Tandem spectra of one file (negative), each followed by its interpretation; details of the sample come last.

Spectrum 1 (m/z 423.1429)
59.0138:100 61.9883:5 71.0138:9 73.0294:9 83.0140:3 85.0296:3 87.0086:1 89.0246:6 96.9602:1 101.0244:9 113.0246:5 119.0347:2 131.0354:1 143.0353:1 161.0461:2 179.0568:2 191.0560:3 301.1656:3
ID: Tentative formulas, best first: C17H28O10P- (93% of fragment height). Top candidate: [M-H]- of C17H29O10P. If C17H28O10P-: peaks explained: 113.0246 C5H5O3-, 101.0244 C4H5O3-, 89.0246 C3H5O3-, 73.0294 C3H5O2-, 71.0138 C3H3O2-, 59.0138 C2H3O2-. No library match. CE 27.5.

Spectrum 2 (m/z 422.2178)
73.0293:5[C3H5O2-] 83.0502:7[C5H7O-] 100.9337:7 111.0452:6[C6H7O2-] 115.9207:11 116.9285:10 129.0558:51[C6H9O3-] 134.0374:11[C8H6O2-•] 178.0269:8[C9H6O4-•] 193.0504:14[C10H9O4-] 210.9710:4 228.9807:17 261.9574:8 321.0972:7[C16H17O7-] 392.2077:8[C21H30NO6- (CH2O lost)] 404.2076:10[C22H30NO6- (H2O lost)] 405.0290:6 422.2183:100[C22H32NO7- precursor]
ID: Best ion formula, uncertain: C22H32NO7-. CE 27.5.

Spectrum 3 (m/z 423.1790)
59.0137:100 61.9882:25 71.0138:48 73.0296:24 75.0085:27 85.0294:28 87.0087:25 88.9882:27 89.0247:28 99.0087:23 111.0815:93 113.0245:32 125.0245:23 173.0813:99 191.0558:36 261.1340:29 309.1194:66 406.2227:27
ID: By mass alone: 125.0245 C6H5O3-, 113.0245 C5H5O3-, 111.0815 C7H11O-, 99.0087 C4H3O3-, 89.0247 C3H5O3-, 87.0087 C3H3O3-, 85.0294 C4H5O2-, 75.0085 C2H3O3-, 73.0296 C3H5O2-, 71.0138 C3H3O2-, 59.0137 C2H3O2-. Commonly read as 113.0245 (hexuronic acid or hexose fragment), 89.0247 (lactate), though other structures fit. No formula scored well. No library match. CE 27.5.

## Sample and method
Study organism: Stemona japonica
MS platform: Q Exactive
Project: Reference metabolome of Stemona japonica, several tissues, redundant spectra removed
